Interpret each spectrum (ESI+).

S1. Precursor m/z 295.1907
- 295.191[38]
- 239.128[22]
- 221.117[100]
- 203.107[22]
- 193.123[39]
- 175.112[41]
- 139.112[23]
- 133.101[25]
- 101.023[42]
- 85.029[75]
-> Likely formula C17H26O4 ([M+H]+, ion C17H27O4+). It comes off at 9.7 min.
Peaks: m/z 85.029 C4H5O2+; m/z 101.023 C4H5O3+; m/z 133.101 C10H13+; m/z 139.112 C9H15O+; m/z 175.112 C12H15O+; m/z 193.123 C12H17O2+; m/z 221.117 C13H17O3+ (C4H10O lost); m/z 239.128 C13H19O4+ (C4H8 lost); m/z 295.191 precursor

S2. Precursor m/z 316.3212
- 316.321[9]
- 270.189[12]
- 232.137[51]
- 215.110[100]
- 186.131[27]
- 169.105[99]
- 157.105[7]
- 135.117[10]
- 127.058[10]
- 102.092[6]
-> Likely formula C19H38O2 ([M+NH4]+, ion C19H42NO2+). Much of the strong signal is not assigned to this ion. It comes off at 9.9 min.

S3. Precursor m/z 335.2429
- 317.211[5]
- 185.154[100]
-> Tentatively 2-[2-[2-(2-hydroxyethoxy)ethoxy]ethoxy]ethyl nonanoate, CCCCCCCCC(=O)OCCOCCOCCOCCO or a related isomer (C17H34O6, [M+H]+). Class: Fatty Acyls. It comes off at 9.7 min.
Possible structures for C17H34O6 [M+H]+ (probability): 0.16 2-[2-[2-(2-hydroxyethoxy)ethoxy]ethoxy]ethyl nonanoate, CCCCCCCCC(=O)OCCOCCOCCOCCO; 0.84 something else
Peaks: m/z 185.154 C11H21O2+

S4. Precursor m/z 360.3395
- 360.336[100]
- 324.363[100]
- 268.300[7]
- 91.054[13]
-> Neutral losses: HCl to 324.363. Small ions: 91.054 C7H7+. Tentative formulas, best first: C22H47ClN+ 0.10. It comes off at 9.8 min.

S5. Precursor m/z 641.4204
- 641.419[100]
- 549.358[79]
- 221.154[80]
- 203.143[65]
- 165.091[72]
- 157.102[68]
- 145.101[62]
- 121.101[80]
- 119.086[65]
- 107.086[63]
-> The ion is C42H57O5+. Class: Prenol lipids. It comes off at 9.9 min.
Possible structures for C42H58O6 [M+H-H2O]+ (probability): 0.23 Fucoxanthin, CC(=O)OC1CC(C)(C)C(=C=CC(C)=CC=CC(C)=CC=CC=C(C)C=CC=C(C)C(=O)CC23OC2(C)CC(O)CC3(C)C)C(C)(O)C1; 0.77 something else
Peaks: m/z 107.086 C8H11+; m/z 119.086 C9H11+; m/z 121.101 C9H13+; m/z 145.101 C11H13+; m/z 157.102 C12H13+; m/z 165.091 C10H13O2+; m/z 203.143 C14H19O+; m/z 221.154 C14H21O2+; m/z 549.358 C35H49O5+ (C7H8 lost); m/z 641.419 precursor

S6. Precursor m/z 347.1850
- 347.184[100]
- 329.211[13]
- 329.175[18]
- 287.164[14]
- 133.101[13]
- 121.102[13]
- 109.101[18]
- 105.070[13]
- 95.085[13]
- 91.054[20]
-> Best ion formula, uncertain: C20H27O5+. This scan alone may not settle the call. It comes off at 9.7 min.
Peaks: m/z 91.054 C7H7+; m/z 95.085 C7H11+; m/z 105.070 C8H9+; m/z 109.101 C8H13+; m/z 121.102 C9H13+; m/z 133.101 C10H13+; m/z 287.164 C18H23O3+ (C2H4O2 lost); m/z 329.175 C20H25O4+ (H2O lost); m/z 347.184 precursor

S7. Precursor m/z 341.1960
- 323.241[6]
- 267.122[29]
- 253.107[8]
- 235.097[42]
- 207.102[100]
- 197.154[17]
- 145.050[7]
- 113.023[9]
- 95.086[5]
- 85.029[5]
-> Likely formula C18H28O6 ([M+H]+, ion C18H29O6+). It comes off at 9.9 min.
Peaks: m/z 85.029 C4H5O2+; m/z 95.086 C7H11+; m/z 113.023 C5H5O3+; m/z 145.050 C6H9O4+; m/z 197.154 C12H21O2+; m/z 207.102 C12H15O3+; m/z 253.107 C13H17O5+ (C5H12O lost); m/z 267.122 C14H19O5+ (C4H10O lost)

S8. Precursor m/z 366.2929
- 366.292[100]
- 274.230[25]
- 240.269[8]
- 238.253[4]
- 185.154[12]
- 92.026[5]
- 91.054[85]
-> Likely formula C23H41ClN ([M]+, ion C23H41ClN+). Class: Benzene and substituted derivatives. It comes off at 9.8 min.
Possible structures for C23H41ClN [M]+ (probability): 0.11 CCCCCCCCCCCCCC(Cl)[N+](C)(C)Cc1ccccc1 (in silico); 0.04 CCCCCCCCCCCCC(Cl)C[N+](C)(C)Cc1ccccc1 (in silico); 0.85 something else
Peaks: m/z 91.054 C7H7+; m/z 92.026 C3H7ClN+; m/z 238.253 C16H32N+; m/z 240.269 C16H34N+; m/z 274.230 C16H33ClN+ (C7H8 lost); m/z 366.292 precursor

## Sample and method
Source given for the study: environmental samples
Mass spectrometer: Q Exactive
Material: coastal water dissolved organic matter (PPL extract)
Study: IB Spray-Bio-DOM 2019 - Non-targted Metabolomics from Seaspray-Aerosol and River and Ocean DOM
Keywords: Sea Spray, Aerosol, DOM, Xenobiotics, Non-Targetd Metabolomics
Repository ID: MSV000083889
